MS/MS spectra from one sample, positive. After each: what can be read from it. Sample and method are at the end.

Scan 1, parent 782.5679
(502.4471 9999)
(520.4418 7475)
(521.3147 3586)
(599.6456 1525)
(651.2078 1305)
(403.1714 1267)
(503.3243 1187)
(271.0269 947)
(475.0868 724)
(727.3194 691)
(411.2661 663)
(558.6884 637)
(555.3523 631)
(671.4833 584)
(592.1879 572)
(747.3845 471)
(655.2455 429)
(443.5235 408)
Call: A weak lead: PC 36:4, C44H80NO8P, [M+H]+. Eluted at 71.5 min. Collision energy 35.
Fragment ions: 502.4471: C29H60NO5+; 411.2661: C23H40O4P+

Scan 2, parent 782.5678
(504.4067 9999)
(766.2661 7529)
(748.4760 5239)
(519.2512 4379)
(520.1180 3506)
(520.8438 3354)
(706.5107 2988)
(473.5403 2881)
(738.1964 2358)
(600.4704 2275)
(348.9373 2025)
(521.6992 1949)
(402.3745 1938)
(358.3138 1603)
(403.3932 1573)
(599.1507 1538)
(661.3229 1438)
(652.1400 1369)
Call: A weak lead: PC 36:4, C44H80NO8P, [M+H]+. Much of the strong signal is not assigned to this ion. Eluted at 71.6 min. Collision energy 35.

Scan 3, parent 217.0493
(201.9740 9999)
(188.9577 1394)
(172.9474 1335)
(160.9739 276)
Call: Best ion formula, uncertain: C12H9O4+. This scan alone may not settle the call. Much of the strong signal is not assigned to this ion. Eluted at 71.7 min. Collision energy 35.

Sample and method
Listed for the study as a whole: Petroselinum crispum, blank sample
Mass spectrometer: LTQ-FT (Thermo Fisher Scientific)
Run details: organism: Petroselinum crispum; treatment: greenhouse grown, 34S labeled; cultivar: Paramount
Dataset: LC-MS analysis of parsley
